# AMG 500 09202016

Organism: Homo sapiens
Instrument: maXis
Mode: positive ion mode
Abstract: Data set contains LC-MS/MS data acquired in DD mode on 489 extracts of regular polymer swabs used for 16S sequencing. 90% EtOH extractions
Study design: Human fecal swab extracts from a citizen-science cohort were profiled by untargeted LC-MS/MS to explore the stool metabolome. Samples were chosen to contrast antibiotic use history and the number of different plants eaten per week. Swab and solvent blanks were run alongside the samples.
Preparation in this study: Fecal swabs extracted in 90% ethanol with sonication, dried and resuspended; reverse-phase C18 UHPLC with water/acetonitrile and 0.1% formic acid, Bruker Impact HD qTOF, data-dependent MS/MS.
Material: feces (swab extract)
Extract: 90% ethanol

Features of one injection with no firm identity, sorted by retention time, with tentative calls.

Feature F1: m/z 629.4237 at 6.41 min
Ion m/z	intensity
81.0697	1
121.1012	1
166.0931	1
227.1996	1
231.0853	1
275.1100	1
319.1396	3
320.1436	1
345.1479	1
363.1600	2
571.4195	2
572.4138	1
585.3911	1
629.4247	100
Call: Ion C32H62NaO10+, likely [M+Na]+ of C32H62O10; structure open.
Peaks: 81.0697 = C6H9+; 121.1012 = C9H13+; 227.1996 = C14H27O2+; 231.0853 = C10H15O6+; 275.1100 = C10H20NaO7+; 319.1396 = C14H23O8+; 363.1600 = C14H28NaO9+; 629.4247 = C32H62NaO10+ (precursor)
Candidates for C32H62O10 [M+Na]+, with the chance of each: CCCCCCCCCCCCCCCCCC(=O)OCCOCCOCCOCCOCCOCCOCC(=O)O: 42%; not listed: 58%

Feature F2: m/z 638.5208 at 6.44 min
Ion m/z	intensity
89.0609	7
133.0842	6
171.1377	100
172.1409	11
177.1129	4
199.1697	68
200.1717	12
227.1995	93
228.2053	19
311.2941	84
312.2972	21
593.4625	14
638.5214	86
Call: [M+NH4]+ of C34H68O9; probably CCCCCCCCCCCCCCCCCC(=O)OCCOCCOCCOCCOCCOCCOCCOCC or a near isomer.
Peaks: 171.1377 = C10H19O2+; 199.1697 = C12H23O2+; 227.1995 = C14H27O2+; 311.2941 = C20H39O2+; 593.4625 = C32H65O9+ loss of C2H7N; 638.5214 = C34H72NO9+ (precursor)
Candidates for C34H68O9 [M+NH4]+, with the chance of each: CCCCCCCCCCCCCCCCCC(=O)OCCOCCOCCOCCOCCOCCOCCOCC: 72%; not listed: 28%

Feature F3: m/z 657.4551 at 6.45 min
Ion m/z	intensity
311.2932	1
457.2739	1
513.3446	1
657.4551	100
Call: Ion C34H66NaO10+, likely [M+Na]+ of C34H66O10; structure open. Class: Fatty Acyls. A better scan would help confirm this.
Peaks: 311.2932 = C20H39O2+; 457.2739 = C22H42NaO8+; 657.4551 = C34H66NaO10+ (precursor)
Candidates for C34H66O10 [M+Na]+, with the chance of each: CCCCCCCCCCCC(=O)OCCOCCOCCOCCOCCOCCOCCOC(=O)CCCCCCC: 39%; CCCCCCCCCCCC(=O)OCCOCCOCCOCCOCCOCCOCCOC(=O)C(CC)CCCC: 19%; not listed: 42%

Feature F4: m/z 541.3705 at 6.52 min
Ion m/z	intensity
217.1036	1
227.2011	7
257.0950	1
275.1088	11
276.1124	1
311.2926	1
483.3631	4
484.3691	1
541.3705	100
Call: [M+Na]+ of C28H54O8; probably CCCCCCCCCCCCCCCCCC(=O)OCCOCCOCCOCCOCC(=O)O or a near isomer.
Peaks: 217.1036 = C8H18NaO5+; 227.2011 = C14H27O2+; 275.1088 = C10H20NaO7+; 311.2926 = C20H39O2+; 483.3631 = C26H52NaO6+ loss of C2H2O2; 541.3705 = C28H54NaO8+ (precursor)
Candidates for C28H54O8 [M+Na]+, with the chance of each: CCCCCCCCCCCCCCCCCC(=O)OCCOCCOCCOCCOCC(=O)O: 71%; not listed: 29%

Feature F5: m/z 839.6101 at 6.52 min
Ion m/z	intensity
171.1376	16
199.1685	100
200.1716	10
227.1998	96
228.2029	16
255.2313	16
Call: Tentative composition C44H87O14+. This ion alone may not settle the call.
Peaks: 171.1376 = C10H19O2+; 199.1685 = C12H23O2+; 227.1998 = C14H27O2+; 255.2313 = C16H31O2+

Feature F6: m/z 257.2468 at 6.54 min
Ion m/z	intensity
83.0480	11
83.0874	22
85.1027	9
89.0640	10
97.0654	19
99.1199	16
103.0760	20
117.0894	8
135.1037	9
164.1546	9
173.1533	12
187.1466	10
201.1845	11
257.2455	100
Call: Ion C16H33O2+, likely [M+H]+ of C16H32O2; structure open.

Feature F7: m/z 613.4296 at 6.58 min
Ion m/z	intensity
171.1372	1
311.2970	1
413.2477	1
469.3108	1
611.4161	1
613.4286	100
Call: Ion C32H62NaO9+, likely [M+Na]+ of C32H62O9; structure open. A better scan would help confirm this.
Peaks: 171.1372 = C10H19O2+; 413.2477 = C20H38NaO7+; 469.3108 = C24H46NaO7+; 613.4286 = C32H62NaO9+ (precursor)
Candidates for C32H62O9 [M+Na]+, with the chance of each: CCCCCCCCCCCC(=O)OCCOCCOCCOCCOCCOCCOC(=O)CCCCCCC: 32%; CCCCCCCCCCCC(=O)OCCOCCOCCOCCOCCOCCOC(=O)C(CC)CCCC: 18%; not listed: 50%

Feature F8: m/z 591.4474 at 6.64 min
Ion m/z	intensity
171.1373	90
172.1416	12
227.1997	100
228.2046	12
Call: [M+H]+ of C32H62O9; probably CCCCCCCCCCCC(=O)OCCOCCOCCOCCOCCOCCOC(=O)CCCCCCC or a near isomer.
Peaks: 171.1373 = C10H19O2+; 227.1997 = C14H27O2+
Candidates for C32H62O9 [M+H]+, with the chance of each: CCCCCCCCCCCC(=O)OCCOCCOCCOCCOCCOCCOC(=O)CCCCCCC: 73%; CCCCCCCCCCCC(=O)OCCOCCOCCOCCOCCOCCOC(=O)C(CC)CCCC: 3%; not listed: 24%
